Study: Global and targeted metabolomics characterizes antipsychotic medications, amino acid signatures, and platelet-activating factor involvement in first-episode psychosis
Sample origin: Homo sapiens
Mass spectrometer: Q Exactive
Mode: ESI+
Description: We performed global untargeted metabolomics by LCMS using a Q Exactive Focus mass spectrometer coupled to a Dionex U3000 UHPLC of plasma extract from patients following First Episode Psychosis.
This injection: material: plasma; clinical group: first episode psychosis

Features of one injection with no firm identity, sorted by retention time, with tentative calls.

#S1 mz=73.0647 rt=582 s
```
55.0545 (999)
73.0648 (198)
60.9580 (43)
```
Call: Likely formula C4H8O ([M+H]+, ion C4H9O+).
Chance of each structure for C4H8O [M+H]+: Tetrahydrofuran, C1CCOC1 (0.34); Butanone, CCC(C)=O (0.08); 2-methylpropanal, CC(C)C=O (0.06); Cyclobutanol, OC1CCC1 (0.03); something else (0.49)
Fragment ions: 73.0648 = precursor; 55.0545 = C4H7+ loss of H2O

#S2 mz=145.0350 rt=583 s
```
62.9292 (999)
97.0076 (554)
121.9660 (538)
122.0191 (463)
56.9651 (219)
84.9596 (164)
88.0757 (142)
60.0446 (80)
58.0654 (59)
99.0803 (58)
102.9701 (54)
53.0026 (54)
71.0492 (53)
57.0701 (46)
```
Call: No confident match or formula.

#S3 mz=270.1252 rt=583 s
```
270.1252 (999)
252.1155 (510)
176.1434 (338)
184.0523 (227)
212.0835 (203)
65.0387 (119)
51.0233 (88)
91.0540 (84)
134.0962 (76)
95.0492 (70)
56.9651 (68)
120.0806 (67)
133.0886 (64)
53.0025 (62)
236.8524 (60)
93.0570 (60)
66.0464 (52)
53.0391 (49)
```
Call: Tentatively CCc1cccc(C)c1N(C(=O)CCl)C(C)CO (C14H20ClNO2, [M+H]+). Class: Benzene and substituted derivatives.
Chance of each structure for C14H20ClNO2 [M+H]+: CCc1cccc(C)c1N(C(=O)CCl)C(C)CO (0.55); something else (0.45)
Fragment ions: 270.1252 = precursor; 252.1155 = C14H19ClNO+ loss of H2O; 212.0835 = C11H15ClNO+ loss of C3H6O; 184.0523 = C9H11ClNO+ loss of C5H10O; 176.1434 = C12H18N+ loss of C2H3ClO2; 134.0962 = C9H12N+ loss of C5H9ClO2; 120.0806 = C8H10N+ loss of C6H11ClO2; 95.0492 = C6H7O+ loss of C8H14ClNO; 93.0570 = C6H7N+•; 91.0540 = C7H7+ loss of C7H14ClNO2; 65.0387 = C5H5+; 53.0391 = C4H5+; 53.0025 = C3HO+; 51.0233 = C4H3+

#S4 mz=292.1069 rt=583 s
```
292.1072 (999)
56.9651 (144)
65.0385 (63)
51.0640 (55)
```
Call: Ion formula C14H20ClNNaO2+; adduct and structure open. This ion alone may not settle the call.

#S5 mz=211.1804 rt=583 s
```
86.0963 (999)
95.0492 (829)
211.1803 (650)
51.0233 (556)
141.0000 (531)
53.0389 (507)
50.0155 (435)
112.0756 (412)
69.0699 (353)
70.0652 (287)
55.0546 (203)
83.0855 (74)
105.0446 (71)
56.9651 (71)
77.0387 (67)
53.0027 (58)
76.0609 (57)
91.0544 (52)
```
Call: Tentatively N-cyclohexylpiperidine-1-carboxamide, O=C(NC1CCCCC1)N1CCCCC1 (C12H22N2O, [M+H]+). This scan alone may not settle the call.
Chance of each structure for C12H22N2O [M+H]+: N-cyclohexylpiperidine-1-carboxamide, O=C(NC1CCCCC1)N1CCCCC1 (0.67); something else (0.33)
Fragment ions: 211.1803 = precursor; 112.0756 = C6H10NO+ loss of C6H13N; 95.0492 = C6H7O+ loss of C6H16N2; 91.0544 = C7H7+ loss of C5H16N2O; 86.0963 = C5H12N+ loss of C7H11NO; 83.0855 = C6H11+ loss of C6H12N2O; 77.0387 = C6H5+ loss of C6H18N2O; 70.0652 = C4H8N+ loss of C8H15NO; 69.0699 = C5H9+ loss of C7H14N2O; 55.0546 = C4H7+ loss of C8H16N2O; 53.0389 = C4H5+ loss of C8H18N2O; 53.0027 = C3HO+ loss of C9H22N2; 51.0233 = C4H3+ loss of C8H20N2O; 50.0155 = C4H2+•

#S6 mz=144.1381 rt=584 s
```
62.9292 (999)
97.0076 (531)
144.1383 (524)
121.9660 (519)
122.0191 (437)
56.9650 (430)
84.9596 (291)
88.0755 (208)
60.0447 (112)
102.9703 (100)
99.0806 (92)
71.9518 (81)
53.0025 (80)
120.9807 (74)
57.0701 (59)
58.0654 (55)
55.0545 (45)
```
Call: Likely formula C8H17NO ([M+H]+, ion C8H18NO+). Some main peaks are unassigned, so the spectrum may be mixed.

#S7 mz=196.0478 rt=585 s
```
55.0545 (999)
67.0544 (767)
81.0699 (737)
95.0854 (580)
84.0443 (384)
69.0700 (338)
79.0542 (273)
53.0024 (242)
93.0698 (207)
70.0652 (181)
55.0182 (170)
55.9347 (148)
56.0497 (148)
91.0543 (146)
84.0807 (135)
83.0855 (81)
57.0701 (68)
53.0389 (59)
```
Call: Low-mass fragments fit 91.0543 C7H7+, 84.0443 C4H6NO+, 56.0497 C3H6N+, 55.0182 C3H3O+, 53.0389 C4H5+.

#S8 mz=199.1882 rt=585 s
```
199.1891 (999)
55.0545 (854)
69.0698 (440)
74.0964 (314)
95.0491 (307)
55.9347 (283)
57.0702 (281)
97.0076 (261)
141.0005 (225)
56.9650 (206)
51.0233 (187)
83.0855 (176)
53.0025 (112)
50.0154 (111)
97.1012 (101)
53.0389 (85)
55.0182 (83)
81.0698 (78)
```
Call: Likely formula C12H23NO ([M+H]+, ion C12H24NO+). The selected precursor is its M+1 isotope peak.

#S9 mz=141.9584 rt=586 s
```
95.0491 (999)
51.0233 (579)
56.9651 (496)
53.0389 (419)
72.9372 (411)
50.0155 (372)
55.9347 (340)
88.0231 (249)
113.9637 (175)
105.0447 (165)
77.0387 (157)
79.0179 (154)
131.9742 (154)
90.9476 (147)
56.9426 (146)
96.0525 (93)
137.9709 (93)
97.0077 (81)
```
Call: Reads as iron adduct ion (FeC3H4NO2+).

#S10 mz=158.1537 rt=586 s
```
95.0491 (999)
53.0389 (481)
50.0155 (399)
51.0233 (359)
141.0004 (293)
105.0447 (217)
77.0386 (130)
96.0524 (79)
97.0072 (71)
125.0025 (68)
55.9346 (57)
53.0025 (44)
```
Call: Ion formula probably C9H20NO+. This spectrum alone may not be enough to confirm it. Some main peaks are unassigned, so the spectrum may be mixed.

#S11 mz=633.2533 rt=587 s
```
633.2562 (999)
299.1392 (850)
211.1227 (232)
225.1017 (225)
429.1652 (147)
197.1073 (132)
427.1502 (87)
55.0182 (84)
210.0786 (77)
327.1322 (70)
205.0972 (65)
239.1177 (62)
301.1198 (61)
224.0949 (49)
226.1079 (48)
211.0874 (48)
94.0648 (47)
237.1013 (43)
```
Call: Ion formula probably C33H37N4O9+. This spectrum alone may not be enough to confirm it.
Fragment ions: 633.2562 = precursor; 429.1652 = C22H25N2O7+; 427.1502 = C22H23N2O7+; 299.1392 = C17H19N2O3+; 239.1177 = C15H15N2O+; 237.1013 = C15H13N2O+; 225.1017 = C14H13N2O+; 211.1227 = C14H15N2+; 211.0874 = C13H11N2O+; 205.0972 = C11H13N2O2+; 197.1073 = C13H13N2+; 94.0648 = C6H8N+; 55.0182 = C3H3O+

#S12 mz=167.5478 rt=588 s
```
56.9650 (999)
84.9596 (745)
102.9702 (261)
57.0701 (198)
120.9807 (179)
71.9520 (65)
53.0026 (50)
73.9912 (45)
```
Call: Likely inorganic or metal-containing ion.

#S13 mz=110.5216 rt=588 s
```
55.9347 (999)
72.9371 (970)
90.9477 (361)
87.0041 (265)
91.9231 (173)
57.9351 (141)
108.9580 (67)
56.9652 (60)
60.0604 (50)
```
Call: Likely inorganic or metal-containing ion.

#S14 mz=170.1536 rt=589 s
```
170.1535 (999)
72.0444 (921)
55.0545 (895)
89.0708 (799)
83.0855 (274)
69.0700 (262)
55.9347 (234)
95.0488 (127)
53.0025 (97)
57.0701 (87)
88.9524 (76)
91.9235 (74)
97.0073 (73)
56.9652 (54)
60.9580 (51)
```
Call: Likely formula C10H19NO ([M+H]+, ion C10H20NO+).
Fragment ions: 170.1535 = precursor; 83.0855 = C6H11+ loss of C4H9NO; 72.0444 = C3H6NO+ loss of C7H14; 69.0700 = C5H9+ loss of C5H11NO; 57.0701 = C4H9+ loss of C6H11NO; 55.0545 = C4H7+ loss of C6H13NO; 53.0025 = C3HO+ loss of C7H19N

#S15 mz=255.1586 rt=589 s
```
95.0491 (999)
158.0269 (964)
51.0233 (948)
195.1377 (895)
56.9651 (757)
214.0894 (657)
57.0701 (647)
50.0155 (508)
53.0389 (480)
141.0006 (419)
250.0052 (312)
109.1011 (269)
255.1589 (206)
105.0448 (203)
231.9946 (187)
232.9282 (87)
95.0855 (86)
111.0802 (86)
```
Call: Likely formula C14H22O4 ([M+H]+, ion C14H23O4+).
Fragment ions: 255.1589 = precursor; 195.1377 = C12H19O2+ loss of C2H4O2; 111.0802 = C7H11O+ loss of C7H12O3; 109.1011 = C8H13+ loss of C6H10O4; 95.0855 = C7H11+ loss of C7H12O4; 95.0491 = C6H7O+ loss of C8H16O3; 57.0701 = C4H9+ loss of C10H14O4; 53.0389 = C4H5+; 51.0233 = C4H3+; 50.0155 = C4H2+•
